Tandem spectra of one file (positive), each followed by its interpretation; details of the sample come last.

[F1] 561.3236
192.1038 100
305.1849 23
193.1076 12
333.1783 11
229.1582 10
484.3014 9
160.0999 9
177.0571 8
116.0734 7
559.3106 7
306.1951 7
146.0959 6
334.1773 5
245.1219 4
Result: C29H45N4O7+; most likely C29H44N4O7 as [M+H]+. No structure assigned. Elutes at 248 s.

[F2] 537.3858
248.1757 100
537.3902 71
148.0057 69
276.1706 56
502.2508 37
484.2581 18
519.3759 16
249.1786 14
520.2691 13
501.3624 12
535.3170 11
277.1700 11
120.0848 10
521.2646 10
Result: Composition C30H53N2O6+; not identified further. A better scan would help confirm this. Elutes at 253 s.

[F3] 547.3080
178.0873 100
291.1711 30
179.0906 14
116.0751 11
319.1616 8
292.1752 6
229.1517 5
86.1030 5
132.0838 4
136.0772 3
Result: C28H43N4O7+; most likely C28H42N4O7 as [M+H]+. No structure assigned. (p = 0.78). Elutes at 246 s.
Peaks:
- 178.0873 = C10H12NO2+
- 291.1711 = C16H23N2O3+
- 319.1616 = C12H23N4O6+

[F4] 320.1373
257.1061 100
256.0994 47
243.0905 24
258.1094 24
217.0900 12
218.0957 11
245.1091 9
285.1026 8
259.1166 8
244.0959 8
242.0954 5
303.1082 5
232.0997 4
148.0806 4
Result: C19H18N3O2+; most likely C19H17N3O2 as [M+H]+. No structure assigned. Class: Indoles and derivatives. (p = 0.85). Elutes at 247 s.
Peaks:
- 217.0900 = C16H11N+•
- 218.0957 = C16H12N+ loss of C3H6N2O2
- 242.0954 = C18H12N+ loss of CH6N2O2
- 243.0905 = C17H11N2+ loss of C2H7NO2
- 245.1091 = C17H13N2+ loss of C2H5NO2
- 256.0994 = C18H12N2+•
- 257.1061 = C18H13N2+ loss of CH5NO2
- 285.1026 = C19H13N2O+ loss of H2O + NH3
Structure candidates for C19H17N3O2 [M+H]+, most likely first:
- 2-amino-3-[2-(1H-indol-3-yl)-1H-indol-3-yl]propanoic acid, NC(Cc1c(-c2c[nH]c3ccccc23)[nH]c2ccccc12)C(=O)O (0.17)
- something else (0.83)

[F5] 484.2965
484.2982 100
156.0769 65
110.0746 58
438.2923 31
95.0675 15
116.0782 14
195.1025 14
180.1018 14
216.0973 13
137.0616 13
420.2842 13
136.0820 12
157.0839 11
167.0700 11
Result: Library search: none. No confident formula. Neutral losses: CH2O2 to 438.2923, CH2O2 + H2O to 420.2842. Elutes at 241 s.

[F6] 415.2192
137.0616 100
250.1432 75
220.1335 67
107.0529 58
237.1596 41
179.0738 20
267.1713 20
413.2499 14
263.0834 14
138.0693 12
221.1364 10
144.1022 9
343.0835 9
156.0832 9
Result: C23H31N2O5+; most likely C23H30N2O5 as [M+H]+. No structure assigned. (p = 0.92). Elutes at 233 s.
Peaks:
- 144.1022 = C7H14NO2+
- 179.0738 = C13H9N+•
- 220.1335 = C13H18NO2+ loss of C10H13NO3
- 237.1596 = C13H21N2O2+ loss of C10H10O3
- 250.1432 = C14H20NO3+ loss of C9H11NO2
- 267.1713 = C14H23N2O3+ loss of C9H8O2
Structure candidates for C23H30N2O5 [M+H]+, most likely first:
- COc1cc(CCC(=O)NCCCCNC(=O)CCc2ccc(O)cc2)ccc1O (in silico) (0.22)
- something else (0.78)

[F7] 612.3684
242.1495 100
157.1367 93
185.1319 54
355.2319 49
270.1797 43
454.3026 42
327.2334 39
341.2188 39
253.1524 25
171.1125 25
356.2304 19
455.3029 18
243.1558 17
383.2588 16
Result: C28H50N7O8+; most likely C28H49N7O8 as [M+H]+. No structure assigned. A better scan would help confirm this. (p = 0.84). Elutes at 245 s.
Peaks:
- 171.1125 = C8H15N2O2+
- 185.1319 = C14H17+
- 242.1495 = C11H20N3O3+

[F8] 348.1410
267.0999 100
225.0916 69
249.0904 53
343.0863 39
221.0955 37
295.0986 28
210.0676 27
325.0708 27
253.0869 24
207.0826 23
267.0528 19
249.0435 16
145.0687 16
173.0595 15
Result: Composition C18H22NO6+; not identified further. A better scan would help confirm this. (p = 0.92). Elutes at 243 s.
Peaks:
- 173.0595 = C11H9O2+ loss of C7H13NO4
- 210.0676 = C14H10O2+•
- 221.0955 = C16H13O+ loss of C2H9NO5
- 225.0916 = C15H13O2+ loss of C3H9NO4
- 249.0904 = C17H13O2+ loss of CH9NO4
- 253.0869 = C16H13O3+ loss of C2H9NO3
- 267.0999 = C17H15O3+ loss of CH7NO3
- 295.0986 = C18H15O4+ loss of 2 H2O + NH3

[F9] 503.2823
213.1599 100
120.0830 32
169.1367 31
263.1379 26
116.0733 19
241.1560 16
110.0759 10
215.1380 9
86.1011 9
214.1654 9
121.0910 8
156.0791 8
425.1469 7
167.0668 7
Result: Ion formula probably C26H39N4O6+. (p = 0.54). Elutes at 235 s.
Peaks:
- 167.0668 = C4H11N2O5+
- 213.1599 = C11H21N2O2+
- 215.1380 = C10H19N2O3+
- 241.1560 = C12H21N2O3+
- 263.1379 = C14H19N2O3+
Structure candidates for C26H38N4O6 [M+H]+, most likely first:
- Probestin, CC(C)CC(NC(=O)C(O)C(N)Cc1ccccc1)C(=O)N1CCCC1C(=O)N1CCCC1C(=O)O (0.10)
- something else (0.90)

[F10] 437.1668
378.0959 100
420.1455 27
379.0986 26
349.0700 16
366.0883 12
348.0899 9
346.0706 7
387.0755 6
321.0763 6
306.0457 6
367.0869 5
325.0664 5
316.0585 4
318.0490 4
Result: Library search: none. No confident formula. Neutral losses: NH3 to 420.1455, C3H9N to 378.0959. Elutes at 243 s.

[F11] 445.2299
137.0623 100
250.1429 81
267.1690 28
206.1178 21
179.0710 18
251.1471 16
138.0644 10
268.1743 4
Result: C24H33N2O6+; most likely C24H32N2O6 as [M+H]+. No structure assigned. (p = 0.94). Elutes at 236 s.
Peaks:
- 179.0710 = C10H11O3+
- 206.1178 = C12H16NO2+
- 250.1429 = C14H20NO3+ loss of C10H13NO3
- 267.1690 = C14H23N2O3+ loss of C10H10O3
Structure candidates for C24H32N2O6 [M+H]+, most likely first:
- JBIR-94, COc1cc(CCC(=O)NCCCCNC(=O)CCc2ccc(O)c(OC)c2)ccc1O (0.49)
- something else (0.51)

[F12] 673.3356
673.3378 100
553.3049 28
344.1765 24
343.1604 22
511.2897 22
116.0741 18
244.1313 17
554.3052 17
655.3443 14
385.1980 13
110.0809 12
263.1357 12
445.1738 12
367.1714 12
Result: C32H50N4NaO10+; most likely C32H50N4O10 as [M+Na]+. No structure assigned. Another ion of the same compound would help confirm this. (p = 0.83). Elutes at 239 s.
Peaks:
- 445.1738 = C21H25N4O7+
- 511.2897 = C26H40N4NaO5+ loss of C6H10O5
- 673.3378 = C32H50N4NaO10+ (precursor)

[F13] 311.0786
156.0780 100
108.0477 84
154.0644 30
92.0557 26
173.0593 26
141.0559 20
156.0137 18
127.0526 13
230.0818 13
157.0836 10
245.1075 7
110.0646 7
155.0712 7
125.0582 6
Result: [M+H]+ of C12H14N4O4S, probably Sulfadimethoxine, COc1cc(NS(=O)(=O)c2ccc(N)cc2)nc(OC)n1. (p = 0.79). Elutes at 257 s.
Peaks:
- 108.0477 = C3H10NOS+
- 141.0559 = C7H9O3+ loss of C5H6N4OS
- 155.0712 = C8H11O3+ loss of C4H4N4OS
Structure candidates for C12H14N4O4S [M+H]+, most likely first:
- Sulfadimethoxine, COc1cc(NS(=O)(=O)c2ccc(N)cc2)nc(OC)n1 (0.79)
- Sulfadoxine, COc1ncnc(NS(=O)(=O)c2ccc(N)cc2)c1OC (0.08)
- sulphamoprine, COc1cc(OC)nc(NS(=O)(=O)c2ccc(N)cc2)n1 (0.07)
- something else (0.06)

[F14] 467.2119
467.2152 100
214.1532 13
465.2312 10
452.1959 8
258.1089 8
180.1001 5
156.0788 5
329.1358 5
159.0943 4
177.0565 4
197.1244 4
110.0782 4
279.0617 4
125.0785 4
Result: Ion formula probably C24H32N2NaO6+. Another ion of the same compound would help confirm this. (p = 0.69). Elutes at 237 s.
Peaks:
- 156.0788 = C9H11NNa+
- 180.1001 = C8H15NNaO2+
- 258.1089 = C13H17NNaO3+
- 329.1358 = C17H22NaO5+ loss of C7H10N2O
- 452.1959 = C23H29N2NaO6+•
- 467.2152 = C24H32N2NaO6+ (precursor)

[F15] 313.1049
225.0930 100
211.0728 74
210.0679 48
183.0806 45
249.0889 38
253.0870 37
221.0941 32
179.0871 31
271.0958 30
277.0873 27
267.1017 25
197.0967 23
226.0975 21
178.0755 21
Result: C18H17O5+; most likely C18H16O5 as [M+H]+. No structure assigned. (p = 0.75). Elutes at 242 s.
Peaks:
- 179.0871 = C14H11+ loss of C4H6O5
- 183.0806 = C13H11O+ loss of C5H6O4
- 197.0967 = C14H13O+ loss of C4H4O4
- 210.0679 = C14H10O2+•
- 225.0930 = C15H13O2+ loss of C3H4O3
- 253.0870 = C16H13O3+ loss of C2H4O2
- 267.1017 = C17H15O3+ loss of CH2O2
- 271.0958 = C16H15O4+ loss of C2H2O
- 277.0873 = C18H13O3+ loss of 2 H2O
Structure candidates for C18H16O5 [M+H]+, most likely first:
- Phaeochromycin A, CCCc1cc(O)c2c(O)cccc2c1-c1cc(O)cc(=O)o1 (0.14)
- 3-[6-(2-carboxyethyl)dibenzofuran-4-yl]propanoic acid, O=C(O)CCc1cccc2c1oc1c(CCC(=O)O)cccc12 (0.04)
- something else (0.82)

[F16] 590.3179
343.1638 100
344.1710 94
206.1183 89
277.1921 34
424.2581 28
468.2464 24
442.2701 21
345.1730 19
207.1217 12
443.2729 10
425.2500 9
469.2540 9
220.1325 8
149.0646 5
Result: Ion formula probably C34H44N3O6+. (p = 0.57). Elutes at 265 s.
Peaks:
- 206.1183 = C12H16NO2+
- 220.1325 = C13H18NO2+
- 277.1921 = C16H25N2O2+
- 343.1638 = C19H23N2O4+
- 344.1710 = C19H24N2O4+•
- 424.2581 = C25H34N3O3+ loss of C9H10O3
- 425.2500 = C30H33O2+ loss of C4H11N3O4
- 442.2701 = C25H36N3O4+ loss of C9H8O2
- 468.2464 = C26H34N3O5+ loss of C8H10O
Structure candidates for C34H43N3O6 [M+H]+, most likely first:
- O=C(CCc1ccc(O)cc1)NCCCCN(CCCNC(=O)CCc1ccc(O)cc1)C(=O)CCc1ccc(O)cc1 (in silico) (0.14)
- something else (0.86)

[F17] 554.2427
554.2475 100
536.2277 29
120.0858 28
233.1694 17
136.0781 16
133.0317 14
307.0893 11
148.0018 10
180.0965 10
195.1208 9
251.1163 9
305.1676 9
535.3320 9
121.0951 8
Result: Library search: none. No confident formula. Elutes at 254 s.

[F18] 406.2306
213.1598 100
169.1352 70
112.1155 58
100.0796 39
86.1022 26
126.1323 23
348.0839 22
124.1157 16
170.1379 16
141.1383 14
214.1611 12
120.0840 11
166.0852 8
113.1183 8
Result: Ion formula probably C21H32N3O5+. A better scan would help confirm this. Much of the strong signal is not assigned to this ion. Elutes at 243 s.

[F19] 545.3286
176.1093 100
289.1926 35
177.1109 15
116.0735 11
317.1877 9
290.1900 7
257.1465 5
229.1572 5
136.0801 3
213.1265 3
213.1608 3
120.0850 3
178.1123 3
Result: C29H45N4O6+; most likely C29H44N4O6 as [M+H]+. No structure assigned. Much of the strong signal is not assigned to this ion. Elutes at 255 s.

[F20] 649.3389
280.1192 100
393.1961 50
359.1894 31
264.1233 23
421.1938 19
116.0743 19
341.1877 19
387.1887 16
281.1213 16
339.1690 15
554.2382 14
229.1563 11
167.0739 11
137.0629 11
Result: C32H49N4O10+; most likely C32H48N4O10 as [M+H]+. No structure assigned. A better scan would help confirm this. (p = 0.72). Elutes at 255 s.
Peaks:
- 167.0739 = C12H9N+•
- 229.1563 = C11H21N2O3+
- 264.1233 = C14H18NO4+
- 280.1192 = C14H18NO5+
- 341.1877 = C20H25N2O3+
- 359.1894 = C14H31O10+
- 387.1887 = C16H27N4O7+
- 393.1961 = C15H29N4O8+
- 421.1938 = C16H29N4O9+

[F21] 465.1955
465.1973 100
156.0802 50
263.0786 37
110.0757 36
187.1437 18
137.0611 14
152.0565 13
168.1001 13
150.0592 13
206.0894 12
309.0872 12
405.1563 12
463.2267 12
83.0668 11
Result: C24H30N2NaO6+; most likely C24H30N2O6 as [M+Na]+. No structure assigned. Another ion of the same compound would help confirm this. (p = 0.79). Elutes at 250 s.
Peaks:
- 137.0611 = C8H9O2+
- 152.0565 = C4H10NO5+
- 156.0802 = C11H10N+
- 168.1001 = C7H15NNaO2+
- 187.1437 = C9H19N2O2+
- 263.0786 = C14H12N2NaO2+
- 405.1563 = C22H24NNaO5+•
- 465.1973 = C24H30N2NaO6+ (precursor)

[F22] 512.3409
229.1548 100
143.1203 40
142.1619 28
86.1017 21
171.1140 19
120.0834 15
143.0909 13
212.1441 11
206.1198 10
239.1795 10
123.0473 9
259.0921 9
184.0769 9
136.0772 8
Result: C25H46N5O6+; most likely C25H45N5O6 as [M+H]+. No structure assigned. A better scan would help confirm this. (p = 0.91). Elutes at 249 s.
Peaks:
- 171.1140 = C8H15N2O2+
- 184.0769 = C12H10NO+
- 212.1441 = C15H18N+
- 229.1548 = C11H21N2O3+
- 239.1795 = C18H23+
- 259.0921 = C10H15N2O6+

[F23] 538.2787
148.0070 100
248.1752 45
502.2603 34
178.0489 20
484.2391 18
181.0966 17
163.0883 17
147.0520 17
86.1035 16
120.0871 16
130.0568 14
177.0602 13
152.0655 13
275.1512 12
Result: Ion formula probably C26H45NNaO7S+. Class: Steroids and steroid derivatives. (p = 0.79). Elutes at 256 s.
Peaks:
- 148.0070 = C4H6NO3S+
- 152.0655 = C9H12S+•
- 177.0602 = C10H11NS+•
- 275.1512 = C13H23O6+

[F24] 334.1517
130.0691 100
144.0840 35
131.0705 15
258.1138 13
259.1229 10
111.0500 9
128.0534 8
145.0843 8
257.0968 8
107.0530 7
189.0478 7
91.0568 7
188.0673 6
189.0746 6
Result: C20H20N3O2+; most likely C20H19N3O2 as [M+H]+. No structure assigned. Much of the strong signal is not assigned to this ion. Elutes at 250 s.

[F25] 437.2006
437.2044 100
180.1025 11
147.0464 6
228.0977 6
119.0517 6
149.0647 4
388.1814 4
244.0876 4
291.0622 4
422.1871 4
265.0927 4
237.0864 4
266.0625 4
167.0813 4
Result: Composition C23H30N2NaO5+; not identified further. Another ion of the same compound would help confirm this. Elutes at 233 s.

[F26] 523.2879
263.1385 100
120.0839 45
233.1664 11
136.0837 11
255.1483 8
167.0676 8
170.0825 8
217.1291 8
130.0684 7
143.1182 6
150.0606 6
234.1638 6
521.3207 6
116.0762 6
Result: C29H39N4O5+; most likely C29H38N4O5 as [M+H]+. No structure assigned. A better scan would help confirm this. (p = 0.92). Elutes at 258 s.
Peaks:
- 143.1182 = C7H15N2O+
- 167.0676 = C4H11N2O5+
- 170.0825 = C8H12NO3+
- 217.1291 = C8H17N4O3+
- 233.1664 = C14H21N2O+
- 255.1483 = C16H19N2O+
- 263.1385 = C14H19N2O3+
Structure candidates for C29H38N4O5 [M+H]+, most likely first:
- CCC(C)C(NC(=O)C(N)Cc1ccccc1)C(=O)N1CCCC1C(=O)NC(Cc1ccccc1)C(=O)O (in silico) (0.09)
- CC(C)CC(NC(=O)C(N)Cc1ccccc1)C(=O)N1CCCC1C(=O)NC(Cc1ccccc1)C(=O)O (in silico) (0.08)
- something else (0.83)

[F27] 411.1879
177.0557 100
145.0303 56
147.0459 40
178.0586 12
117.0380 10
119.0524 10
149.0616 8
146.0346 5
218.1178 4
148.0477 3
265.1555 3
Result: Composition C23H27N2O5+; not identified further. A better scan would help confirm this. Elutes at 258 s.

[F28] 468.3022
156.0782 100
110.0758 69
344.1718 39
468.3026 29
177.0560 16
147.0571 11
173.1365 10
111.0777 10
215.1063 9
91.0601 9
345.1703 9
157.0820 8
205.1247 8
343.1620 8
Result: Ion formula probably C24H42N3O6+. A better scan would help confirm this. Elutes at 253 s.

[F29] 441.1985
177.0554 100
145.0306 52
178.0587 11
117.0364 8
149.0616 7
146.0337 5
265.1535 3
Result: [M+H]+ of C24H28N2O6, probably Diferuloyl putrescine, COc1cc(C=CC(=O)NCCCCNC(=O)C=Cc2ccc(O)c(OC)c2)ccc1O. Class: Cinnamic acids and derivatives. (p = 0.85). Elutes at 261 s.
Peaks:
- 177.0554 = C10H9O3+ feruloyl acylium
Structure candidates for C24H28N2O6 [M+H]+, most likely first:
- Diferuloyl putrescine, COc1cc(C=CC(=O)NCCCCNC(=O)C=Cc2ccc(O)c(OC)c2)ccc1O (0.85)
- something else (0.15)

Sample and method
Sample origin: Mus musculus
MS platform: maXis 4G
Preparation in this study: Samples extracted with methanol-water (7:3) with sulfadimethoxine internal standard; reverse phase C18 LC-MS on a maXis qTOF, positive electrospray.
Time: time point 3
Material: feces
Extract: methanol-water (7:3)
Treatment: glycocholic acid gavage
Data set: Bile acids gavage experiment
